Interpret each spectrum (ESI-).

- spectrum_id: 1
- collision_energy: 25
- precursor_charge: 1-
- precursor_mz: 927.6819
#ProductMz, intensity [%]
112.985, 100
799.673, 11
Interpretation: Composition C49H97N2NaO10P-; not identified further. Another ion of the same compound would help confirm this. Retention time: 13.9 min.

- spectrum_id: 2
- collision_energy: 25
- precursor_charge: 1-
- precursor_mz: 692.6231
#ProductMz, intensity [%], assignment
199.638, 7, 
301.948, 15, 
390.373, 10, 
456.627, 8, 
646.616, 100, C42H80NO3- (loss of CH2O2)
Interpretation: Composition C43H82NO5-; not identified further. Retention time: 13.9 min.

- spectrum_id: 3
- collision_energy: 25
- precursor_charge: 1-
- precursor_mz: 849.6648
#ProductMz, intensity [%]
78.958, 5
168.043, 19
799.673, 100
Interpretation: Tentative composition C47H95ClN2O6P-. Retention time: 13.9 min.

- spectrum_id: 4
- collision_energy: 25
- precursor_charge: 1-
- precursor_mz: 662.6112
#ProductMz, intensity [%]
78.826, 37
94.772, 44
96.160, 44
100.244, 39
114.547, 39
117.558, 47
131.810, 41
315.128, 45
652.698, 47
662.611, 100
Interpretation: Tentative composition C42H80NO4-. A better scan would help confirm this. Some main peaks are unassigned, so the spectrum may be mixed. Retention time: 13.9 min.

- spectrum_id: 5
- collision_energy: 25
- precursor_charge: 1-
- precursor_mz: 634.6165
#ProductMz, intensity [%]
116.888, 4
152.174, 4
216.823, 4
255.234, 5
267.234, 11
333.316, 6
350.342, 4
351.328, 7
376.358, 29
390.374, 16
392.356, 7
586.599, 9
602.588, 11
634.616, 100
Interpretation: Tentative composition C41H80NO3-. Retention time: 13.9 min.

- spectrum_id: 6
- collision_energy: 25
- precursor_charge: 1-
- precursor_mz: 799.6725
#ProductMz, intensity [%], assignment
78.958, 12, 
168.043, 33, C4H11NO4P-
799.673, 100, C46H92N2O6P- (precursor)
Interpretation: C46H92N2O6P-; most likely C46H93N2O6P as [M-H]-. No structure assigned. Retention time: 14.0 min.

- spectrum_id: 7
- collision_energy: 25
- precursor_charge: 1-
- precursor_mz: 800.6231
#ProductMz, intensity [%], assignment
78.958, 39, 
122.985, 5, C2H4O4P-
168.043, 100, C4H11NO4P-
169.047, 9, 
281.249, 3, 
Interpretation: Tentative composition C45H87NO8P-. Class: Glycerophospholipids. A better scan would help confirm this. The spectrum may be mixed. Retention time: 14.0 min.

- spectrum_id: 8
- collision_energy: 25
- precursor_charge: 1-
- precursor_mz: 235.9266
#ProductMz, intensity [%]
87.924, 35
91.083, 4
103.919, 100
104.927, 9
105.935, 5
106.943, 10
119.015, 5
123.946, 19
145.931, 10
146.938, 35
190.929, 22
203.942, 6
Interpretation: Reads as inorganic or metal-containing ion. Retention time: 14.0 min.

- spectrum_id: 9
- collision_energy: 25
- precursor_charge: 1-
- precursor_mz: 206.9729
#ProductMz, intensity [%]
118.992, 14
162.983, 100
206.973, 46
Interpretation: Reads as inorganic or metal-containing ion. Retention time: 14.0 min.

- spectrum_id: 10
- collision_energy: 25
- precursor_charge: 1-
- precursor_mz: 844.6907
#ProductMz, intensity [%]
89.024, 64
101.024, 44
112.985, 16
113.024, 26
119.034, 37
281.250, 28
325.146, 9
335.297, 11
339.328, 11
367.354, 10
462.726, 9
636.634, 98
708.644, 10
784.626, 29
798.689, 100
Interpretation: Composition C48H94NO10-; not identified further. Retention time: 14.0 min.

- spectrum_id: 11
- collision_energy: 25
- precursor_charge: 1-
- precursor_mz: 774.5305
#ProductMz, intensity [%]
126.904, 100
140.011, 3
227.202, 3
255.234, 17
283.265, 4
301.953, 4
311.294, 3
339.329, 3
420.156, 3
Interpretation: Tentative composition C41H77NO10P-. A better scan would help confirm this. Some main peaks are unassigned, so the spectrum may be mixed. Retention time: 14.0 min.

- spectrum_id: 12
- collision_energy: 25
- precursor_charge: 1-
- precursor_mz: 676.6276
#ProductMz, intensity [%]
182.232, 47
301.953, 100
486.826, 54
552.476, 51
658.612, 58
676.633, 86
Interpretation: Reads as inorganic or metal-containing ion. Retention time: 14.1 min.

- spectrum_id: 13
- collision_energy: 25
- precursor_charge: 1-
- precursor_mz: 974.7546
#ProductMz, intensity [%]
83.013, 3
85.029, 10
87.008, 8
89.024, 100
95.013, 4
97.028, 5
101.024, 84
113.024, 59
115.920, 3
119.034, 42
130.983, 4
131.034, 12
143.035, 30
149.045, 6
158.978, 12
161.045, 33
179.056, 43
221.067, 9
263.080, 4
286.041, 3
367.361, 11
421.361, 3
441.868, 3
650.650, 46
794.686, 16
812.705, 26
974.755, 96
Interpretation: Composition C54H104NO13-; not identified further. Retention time: 14.1 min.

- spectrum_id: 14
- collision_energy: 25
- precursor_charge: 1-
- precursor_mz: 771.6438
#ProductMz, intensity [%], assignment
78.958, 12, 
140.011, 34, C2H7NO4P-
141.911, 1, 
168.043, 3, C4H11NO4P-
281.250, 8, C18H33O2-
282.253, 5, 
295.263, 2, 
309.282, 4, C20H37O2-
310.286, 3, 
323.296, 5, C21H39O2-
324.302, 4, 
337.314, 2, 
338.315, 3, 
341.932, 1, 
377.079, 1, 
419.858, 2, 
771.641, 100, C44H88N2O6P- (precursor)
Interpretation: Tentative composition C44H88N2O6P-. Retention time: 14.1 min.

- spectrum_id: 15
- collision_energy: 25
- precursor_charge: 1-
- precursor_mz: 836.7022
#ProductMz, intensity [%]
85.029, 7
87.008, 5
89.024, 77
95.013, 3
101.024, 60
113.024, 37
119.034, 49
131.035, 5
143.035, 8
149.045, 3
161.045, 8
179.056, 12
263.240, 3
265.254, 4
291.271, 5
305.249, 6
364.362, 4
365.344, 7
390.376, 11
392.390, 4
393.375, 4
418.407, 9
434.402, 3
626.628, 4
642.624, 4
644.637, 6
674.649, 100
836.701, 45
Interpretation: C50H94NO8-; most likely C50H95NO8 as [M-H]-. No structure assigned. Retention time: 14.1 min.

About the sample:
Organism: Homo sapiens
Acquired on: ABI Sciex 6600 TripleTOF
Run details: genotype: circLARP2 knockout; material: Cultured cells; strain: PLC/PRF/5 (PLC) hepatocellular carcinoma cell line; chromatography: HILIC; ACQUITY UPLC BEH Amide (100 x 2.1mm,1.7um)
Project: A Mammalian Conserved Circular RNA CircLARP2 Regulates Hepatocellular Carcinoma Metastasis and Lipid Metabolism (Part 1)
